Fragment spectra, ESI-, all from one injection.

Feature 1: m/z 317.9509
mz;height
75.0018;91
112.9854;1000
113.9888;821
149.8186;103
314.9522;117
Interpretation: Reads as inorganic or metal-containing ion. This scan alone may not settle the call. Retention time: 14.1 min. Energy setting: 30.

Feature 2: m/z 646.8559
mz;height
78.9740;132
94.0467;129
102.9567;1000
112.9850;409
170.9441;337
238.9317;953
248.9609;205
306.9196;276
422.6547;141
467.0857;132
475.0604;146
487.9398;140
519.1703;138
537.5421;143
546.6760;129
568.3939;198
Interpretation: Reads as inorganic or metal-containing ion. Retention time: 14.1 min. Energy setting: 30.

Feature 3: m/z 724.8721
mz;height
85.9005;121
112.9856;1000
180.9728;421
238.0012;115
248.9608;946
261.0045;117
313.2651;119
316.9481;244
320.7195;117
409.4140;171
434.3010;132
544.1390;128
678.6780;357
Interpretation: Probably not a sample metabolite as such: salt cluster ion, C11H7O18F6Na8-. Retention time: 14.1 min. Energy setting: 30.

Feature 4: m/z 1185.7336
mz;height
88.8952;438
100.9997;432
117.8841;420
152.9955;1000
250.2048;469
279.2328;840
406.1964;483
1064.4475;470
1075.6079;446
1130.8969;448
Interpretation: Tentative composition C63H111O16P2-. Retention time: 14.1 min. Energy setting: 30.

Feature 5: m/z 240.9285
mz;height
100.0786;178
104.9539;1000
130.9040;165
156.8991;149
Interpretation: Reads as inorganic or metal-containing ion. Retention time: 14.1 min. Energy setting: 30.

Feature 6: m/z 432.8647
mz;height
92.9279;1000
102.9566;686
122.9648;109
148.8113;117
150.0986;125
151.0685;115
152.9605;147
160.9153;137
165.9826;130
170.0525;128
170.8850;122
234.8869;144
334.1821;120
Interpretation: Reads as inorganic or metal-containing ion. Retention time: 14.1 min. Energy setting: 30.

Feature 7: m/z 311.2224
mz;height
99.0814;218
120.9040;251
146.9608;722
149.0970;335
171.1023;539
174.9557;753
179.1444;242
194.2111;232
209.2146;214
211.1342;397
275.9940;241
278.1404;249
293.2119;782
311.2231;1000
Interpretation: Ion formula C18H31O4-; adduct and structure open. This scan alone may not settle the call. Retention time: 14.1 min. Energy setting: 30.

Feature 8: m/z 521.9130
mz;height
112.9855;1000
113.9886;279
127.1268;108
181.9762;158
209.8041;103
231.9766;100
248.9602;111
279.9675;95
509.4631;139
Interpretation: Reads as inorganic or metal-containing ion. Retention time: 14.1 min. Energy setting: 30.

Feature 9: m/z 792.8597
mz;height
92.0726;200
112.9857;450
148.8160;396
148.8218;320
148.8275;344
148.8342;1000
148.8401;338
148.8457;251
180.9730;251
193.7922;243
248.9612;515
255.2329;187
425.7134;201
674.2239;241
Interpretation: Probably not a sample metabolite as such: salt cluster ion, C12O12F18Na5-. Retention time: 14.1 min. Energy setting: 30.

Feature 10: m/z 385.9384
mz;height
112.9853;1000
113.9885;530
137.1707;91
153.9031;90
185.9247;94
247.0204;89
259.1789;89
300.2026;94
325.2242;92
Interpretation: Reads as inorganic or metal-containing ion. This scan alone may not settle the call. Retention time: 14.1 min. Energy setting: 30.

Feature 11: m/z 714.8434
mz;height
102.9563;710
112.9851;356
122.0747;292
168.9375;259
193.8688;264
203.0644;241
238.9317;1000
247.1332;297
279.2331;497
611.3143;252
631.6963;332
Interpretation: Probably not a sample metabolite as such: salt cluster ion, C10H10O20ClNa10-. This scan alone may not settle the call. Retention time: 14.1 min. Energy setting: 30.

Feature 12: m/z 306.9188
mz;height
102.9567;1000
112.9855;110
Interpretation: Reads as inorganic or metal-containing ion. Retention time: 14.1 min. Energy setting: 30.

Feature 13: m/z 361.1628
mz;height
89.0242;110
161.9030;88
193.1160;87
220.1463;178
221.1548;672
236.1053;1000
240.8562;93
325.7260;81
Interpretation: Tentatively CC(C)(C)C1=CC(O)(CCC(=O)O)C=C(C(C)(C)C)C1=O (C17H26O4, [M-H+HCOONa]-). Another ion of the same compound would help confirm this. Retention time: 14.1 min. Energy setting: 30.
Peaks:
- m/z 89.0242 C3H5O3-
- m/z 220.1463 C14H20O2-•
- m/z 221.1548 C14H21O2-
- m/z 236.1053 C13H16O4-•

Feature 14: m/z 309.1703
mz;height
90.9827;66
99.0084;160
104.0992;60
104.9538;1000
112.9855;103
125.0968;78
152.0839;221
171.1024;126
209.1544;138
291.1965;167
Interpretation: Tentative composition C17H25O5-. This spectrum alone may not be enough to confirm it. Some main peaks are unassigned, so the spectrum may be mixed. The spectrum may be mixed. Retention time: 14.1 min. Energy setting: 30.

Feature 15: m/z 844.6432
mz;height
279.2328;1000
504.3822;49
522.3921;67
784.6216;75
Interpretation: A weak lead: PC O-38:2, C46H90NO7P, [M+HCOO]-. Retention time: 14.1 min. Energy setting: 30.
Peaks:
- m/z 279.2328 C18H31O2-
- m/z 504.3822 C27H55NO5P-
- m/z 522.3921 C27H57NO6P-
- m/z 784.6216 C45H87NO7P- loss of C2H4O2

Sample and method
Sample origin: Helicoverpa armigera
Instrument: Thermo Fusion Tribrid Orbitrap
Treatment: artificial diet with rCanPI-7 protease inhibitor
Method: negative mode
Time: late response (48 h)
Material: whole larvae
Medium: artificial diet
Sample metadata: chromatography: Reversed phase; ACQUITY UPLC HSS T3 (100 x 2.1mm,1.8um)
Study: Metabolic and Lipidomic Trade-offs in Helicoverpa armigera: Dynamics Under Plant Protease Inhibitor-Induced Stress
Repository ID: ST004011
